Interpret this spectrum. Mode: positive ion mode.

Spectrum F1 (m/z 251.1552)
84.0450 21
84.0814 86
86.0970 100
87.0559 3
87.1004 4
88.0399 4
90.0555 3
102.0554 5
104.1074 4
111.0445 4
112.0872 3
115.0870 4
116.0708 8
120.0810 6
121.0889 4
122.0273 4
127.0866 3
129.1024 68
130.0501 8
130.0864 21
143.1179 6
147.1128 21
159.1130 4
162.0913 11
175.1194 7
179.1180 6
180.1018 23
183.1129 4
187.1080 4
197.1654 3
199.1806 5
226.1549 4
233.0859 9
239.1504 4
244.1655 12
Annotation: Low-mass fragments fit 147.1128 C6H15N2O2+, 143.1179 C7H15N2O+, 130.0864 C6H12NO2+, 129.1024 C6H13N2O+, 120.0810 C8H10N+, 116.0708 C5H10NO2+, 86.0970 C5H12N+, 84.0814 C5H10N+. Possible markers: 86.0970 (leucine or isoleucine immonium), 84.0814 (lysine or pipecolate immonium). tR 40 s.

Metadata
Source given for the study: environmental samples
Instrument: Q Exactive
Setting: sea foam
Method: positive mode
Extract: PPL solid-phase extraction
Material: seawater dissolved organic matter
Study: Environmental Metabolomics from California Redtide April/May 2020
